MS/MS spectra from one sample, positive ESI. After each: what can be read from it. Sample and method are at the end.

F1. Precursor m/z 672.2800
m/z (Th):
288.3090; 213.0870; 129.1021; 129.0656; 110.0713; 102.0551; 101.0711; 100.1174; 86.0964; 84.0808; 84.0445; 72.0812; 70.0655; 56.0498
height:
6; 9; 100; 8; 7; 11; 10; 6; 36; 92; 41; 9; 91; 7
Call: Low-mass fragments fit 129.1021 C6H13N2O+, 129.0656 C5H9N2O2+, 110.0713 C5H8N3+, 102.0551 C4H8NO2+, 101.0711 C4H9N2O+, 86.0964 C5H12N+, 84.0808 C5H10N+, 84.0445 C4H6NO+, 72.0812 C4H10N+, 70.0655 C4H8N+, 56.0498 C3H6N+. tR 175 s.

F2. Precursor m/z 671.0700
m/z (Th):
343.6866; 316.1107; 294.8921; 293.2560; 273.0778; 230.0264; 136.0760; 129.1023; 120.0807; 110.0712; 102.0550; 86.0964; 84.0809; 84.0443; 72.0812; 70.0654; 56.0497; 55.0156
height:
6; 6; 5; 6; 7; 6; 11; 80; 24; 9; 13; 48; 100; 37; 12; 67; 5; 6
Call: Low-mass fragments fit 136.0760 C8H10NO+, 129.1023 C6H13N2O+, 120.0807 C8H10N+, 110.0712 C5H8N3+, 102.0550 C4H8NO2+, 86.0964 C5H12N+, 84.0809 C5H10N+, 84.0443 C4H6NO+, 72.0812 C4H10N+, 70.0654 C4H8N+. tR 207 s.

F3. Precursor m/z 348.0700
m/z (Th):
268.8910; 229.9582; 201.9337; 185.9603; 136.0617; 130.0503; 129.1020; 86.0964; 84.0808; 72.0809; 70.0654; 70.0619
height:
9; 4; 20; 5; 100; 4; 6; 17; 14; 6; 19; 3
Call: Likely formula C10H14N5O7P ([M+H]+, ion C10H15N5O7P+). tR 23 s.
Peaks:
70.0654 C4H8N+
72.0809 C4H10N+
84.0808 C5H10N+
86.0964 C5H12N+
129.1020 C6H13N2O+
130.0503 C5H8NO3+
136.0617 C5H6N5+
Candidates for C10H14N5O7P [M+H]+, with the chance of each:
2'-Adenylic acid, Nc1ncnc2c1ncn2C1OC(CO)C(O)C1OP(=O)(O)O 0.14
3'-AMP, Nc1ncnc2c1ncn2C1OC(CO)C(OP(=O)(O)O)C1O 0.08
adenosine 5'-monophosphate, Nc1ncnc2c1ncn2C1OC(COP(=O)(O)O)C(O)C1O 0.03
something else 0.75

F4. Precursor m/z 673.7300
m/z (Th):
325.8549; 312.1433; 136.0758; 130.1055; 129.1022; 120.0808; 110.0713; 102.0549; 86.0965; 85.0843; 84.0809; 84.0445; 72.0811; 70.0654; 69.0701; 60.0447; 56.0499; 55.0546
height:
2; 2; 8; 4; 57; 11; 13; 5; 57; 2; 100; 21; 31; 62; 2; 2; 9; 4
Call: Low-mass fragments fit 136.0758 C8H10NO+, 129.1022 C6H13N2O+, 120.0808 C8H10N+, 110.0713 C5H8N3+, 86.0965 C5H12N+, 84.0809 C5H10N+, 84.0445 C4H6NO+, 72.0811 C4H10N+, 70.0654 C4H8N+, 56.0499 C3H6N+. tR 220 s.

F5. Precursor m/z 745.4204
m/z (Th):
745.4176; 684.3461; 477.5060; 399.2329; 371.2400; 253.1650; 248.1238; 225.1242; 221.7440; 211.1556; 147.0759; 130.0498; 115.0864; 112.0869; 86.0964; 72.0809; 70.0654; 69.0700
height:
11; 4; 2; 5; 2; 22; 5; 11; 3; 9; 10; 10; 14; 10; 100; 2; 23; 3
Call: Ion formula probably C31H57N10O11+. tR 142 s.
Peaks:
70.0654 C4H8N+
86.0964 C5H12N+
112.0869 C5H10N3+
115.0864 C5H11N2O+
130.0498 C5H8NO3+
147.0759 C5H11N2O3+
211.1556 C10H19N4O+
225.1242 C11H17N2O3+
248.1238 C9H18N3O5+
745.4176 C31H57N10O11+ precursor

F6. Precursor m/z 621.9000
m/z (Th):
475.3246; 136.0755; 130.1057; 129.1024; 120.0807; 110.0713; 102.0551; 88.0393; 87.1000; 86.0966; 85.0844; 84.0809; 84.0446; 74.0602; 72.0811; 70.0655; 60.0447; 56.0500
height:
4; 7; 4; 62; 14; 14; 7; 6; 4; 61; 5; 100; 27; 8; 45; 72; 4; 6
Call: Low-mass fragments fit 136.0755 C8H10NO+, 129.1024 C6H13N2O+, 120.0807 C8H10N+, 110.0713 C5H8N3+, 102.0551 C4H8NO2+, 88.0393 C3H6NO2+, 86.0966 C5H12N+, 84.0809 C5H10N+, 84.0446 C4H6NO+, 74.0602 C3H8NO+, 72.0811 C4H10N+, 70.0655 C4H8N+, 56.0500 C3H6N+. tR 227 s.

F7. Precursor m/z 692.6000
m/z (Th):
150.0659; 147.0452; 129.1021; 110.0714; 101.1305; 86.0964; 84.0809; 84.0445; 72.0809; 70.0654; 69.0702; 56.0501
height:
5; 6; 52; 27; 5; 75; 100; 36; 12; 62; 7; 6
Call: Low-mass fragments fit 129.1021 C6H13N2O+, 110.0714 C5H8N3+, 86.0964 C5H12N+, 84.0809 C5H10N+, 84.0445 C4H6NO+, 72.0809 C4H10N+, 70.0654 C4H8N+, 69.0702 C5H9+. tR 196 s.

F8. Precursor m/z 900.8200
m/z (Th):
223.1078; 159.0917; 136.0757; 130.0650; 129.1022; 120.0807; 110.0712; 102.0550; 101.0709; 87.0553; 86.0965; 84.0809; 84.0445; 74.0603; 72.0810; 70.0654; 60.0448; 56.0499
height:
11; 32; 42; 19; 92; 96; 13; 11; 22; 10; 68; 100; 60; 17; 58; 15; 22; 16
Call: Low-mass fragments fit 159.0917 C10H11N2+, 136.0757 C8H10NO+, 130.0650 C9H8N+, 129.1022 C6H13N2O+, 120.0807 C8H10N+, 110.0712 C5H8N3+, 102.0550 C4H8NO2+, 101.0709 C4H9N2O+, 87.0553 C3H7N2O+, 86.0965 C5H12N+, 84.0809 C5H10N+, 84.0445 C4H6NO+, 74.0603 C3H8NO+, 72.0810 C4H10N+, 70.0654 C4H8N+, 60.0448 C2H6NO+, 56.0499 C3H6N+. tR 235 s.

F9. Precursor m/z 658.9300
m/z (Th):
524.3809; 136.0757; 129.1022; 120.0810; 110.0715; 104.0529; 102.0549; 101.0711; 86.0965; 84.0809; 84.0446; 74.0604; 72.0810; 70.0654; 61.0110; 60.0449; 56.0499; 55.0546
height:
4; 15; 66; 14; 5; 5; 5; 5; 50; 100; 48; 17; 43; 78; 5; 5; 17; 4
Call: Low-mass fragments fit 136.0757 C8H10NO+, 129.1022 C6H13N2O+, 120.0810 C8H10N+, 102.0549 C4H8NO2+, 101.0711 C4H9N2O+, 86.0965 C5H12N+, 84.0809 C5H10N+, 84.0446 C4H6NO+, 74.0604 C3H8NO+, 72.0810 C4H10N+, 70.0654 C4H8N+, 60.0449 C2H6NO+, 56.0499 C3H6N+. tR 221 s.

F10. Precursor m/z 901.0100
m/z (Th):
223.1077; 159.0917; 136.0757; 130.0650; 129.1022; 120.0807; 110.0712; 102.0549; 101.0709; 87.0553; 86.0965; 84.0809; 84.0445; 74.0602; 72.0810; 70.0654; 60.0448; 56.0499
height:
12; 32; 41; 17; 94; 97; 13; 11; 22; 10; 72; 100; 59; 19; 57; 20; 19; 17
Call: Low-mass fragments fit 159.0917 C10H11N2+, 136.0757 C8H10NO+, 130.0650 C9H8N+, 129.1022 C6H13N2O+, 120.0807 C8H10N+, 110.0712 C5H8N3+, 102.0549 C4H8NO2+, 101.0709 C4H9N2O+, 87.0553 C3H7N2O+, 86.0965 C5H12N+, 84.0809 C5H10N+, 84.0445 C4H6NO+, 74.0602 C3H8NO+, 72.0810 C4H10N+, 70.0654 C4H8N+, 60.0448 C2H6NO+, 56.0499 C3H6N+. tR 234 s.

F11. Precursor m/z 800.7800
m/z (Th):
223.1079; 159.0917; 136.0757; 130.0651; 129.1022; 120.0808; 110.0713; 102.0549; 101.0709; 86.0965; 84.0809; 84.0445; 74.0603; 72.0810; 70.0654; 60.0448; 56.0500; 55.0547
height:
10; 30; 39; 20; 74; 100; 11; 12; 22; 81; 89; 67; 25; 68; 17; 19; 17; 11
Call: Low-mass fragments fit 159.0917 C10H11N2+, 136.0757 C8H10NO+, 130.0651 C9H8N+, 129.1022 C6H13N2O+, 120.0808 C8H10N+, 110.0713 C5H8N3+, 102.0549 C4H8NO2+, 101.0709 C4H9N2O+, 86.0965 C5H12N+, 84.0809 C5H10N+, 84.0445 C4H6NO+, 74.0603 C3H8NO+, 72.0810 C4H10N+, 70.0654 C4H8N+, 60.0448 C2H6NO+, 56.0500 C3H6N+, 55.0547 C4H7+. tR 233 s.

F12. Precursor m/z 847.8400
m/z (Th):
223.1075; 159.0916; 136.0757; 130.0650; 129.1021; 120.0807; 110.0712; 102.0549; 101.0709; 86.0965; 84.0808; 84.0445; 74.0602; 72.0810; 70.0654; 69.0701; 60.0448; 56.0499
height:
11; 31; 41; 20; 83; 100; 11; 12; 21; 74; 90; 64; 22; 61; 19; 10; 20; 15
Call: Low-mass fragments fit 159.0916 C10H11N2+, 136.0757 C8H10NO+, 130.0650 C9H8N+, 129.1021 C6H13N2O+, 120.0807 C8H10N+, 110.0712 C5H8N3+, 102.0549 C4H8NO2+, 101.0709 C4H9N2O+, 86.0965 C5H12N+, 84.0808 C5H10N+, 84.0445 C4H6NO+, 74.0602 C3H8NO+, 72.0810 C4H10N+, 70.0654 C4H8N+, 69.0701 C5H9+, 60.0448 C2H6NO+, 56.0499 C3H6N+. tR 234 s.

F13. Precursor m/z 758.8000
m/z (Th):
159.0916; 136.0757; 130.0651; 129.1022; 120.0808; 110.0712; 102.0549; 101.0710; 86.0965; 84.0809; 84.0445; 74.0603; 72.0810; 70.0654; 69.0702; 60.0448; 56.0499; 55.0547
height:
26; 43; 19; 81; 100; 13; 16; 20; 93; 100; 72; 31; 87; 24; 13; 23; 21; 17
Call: Low-mass fragments fit 159.0916 C10H11N2+, 136.0757 C8H10NO+, 130.0651 C9H8N+, 129.1022 C6H13N2O+, 120.0808 C8H10N+, 110.0712 C5H8N3+, 102.0549 C4H8NO2+, 101.0710 C4H9N2O+, 86.0965 C5H12N+, 84.0809 C5H10N+, 84.0445 C4H6NO+, 74.0603 C3H8NO+, 72.0810 C4H10N+, 70.0654 C4H8N+, 69.0702 C5H9+, 60.0448 C2H6NO+, 56.0499 C3H6N+, 55.0547 C4H7+. tR 233 s.

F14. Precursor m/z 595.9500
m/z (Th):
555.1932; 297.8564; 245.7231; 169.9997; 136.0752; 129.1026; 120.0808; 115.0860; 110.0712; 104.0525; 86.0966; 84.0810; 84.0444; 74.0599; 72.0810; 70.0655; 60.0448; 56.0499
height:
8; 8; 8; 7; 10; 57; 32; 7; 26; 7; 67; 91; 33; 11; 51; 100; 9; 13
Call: Low-mass fragments fit 129.1026 C6H13N2O+, 120.0808 C8H10N+, 115.0860 C5H11N2O+, 110.0712 C5H8N3+, 86.0966 C5H12N+, 84.0810 C5H10N+, 84.0444 C4H6NO+, 74.0599 C3H8NO+, 72.0810 C4H10N+, 70.0655 C4H8N+, 60.0448 C2H6NO+, 56.0499 C3H6N+. tR 214 s.

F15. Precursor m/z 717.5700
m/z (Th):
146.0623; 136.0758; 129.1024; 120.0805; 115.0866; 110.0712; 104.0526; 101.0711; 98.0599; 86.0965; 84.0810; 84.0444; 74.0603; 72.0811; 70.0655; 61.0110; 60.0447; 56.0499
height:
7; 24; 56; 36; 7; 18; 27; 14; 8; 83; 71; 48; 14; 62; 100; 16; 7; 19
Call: Low-mass fragments fit 136.0758 C8H10NO+, 129.1024 C6H13N2O+, 120.0805 C8H10N+, 115.0866 C5H11N2O+, 110.0712 C5H8N3+, 101.0711 C4H9N2O+, 98.0599 C5H8NO+, 86.0965 C5H12N+, 84.0810 C5H10N+, 84.0444 C4H6NO+, 74.0603 C3H8NO+, 72.0811 C4H10N+, 70.0655 C4H8N+, 60.0447 C2H6NO+, 56.0499 C3H6N+. tR 228 s.

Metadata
Organism: Mus musculus
Acquired on: Q Exactive
Method: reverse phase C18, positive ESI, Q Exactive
Extract: methanol-water (1:1)
Project: ABX 3D Mouse Plates 1-16
Tags: 3DMouse
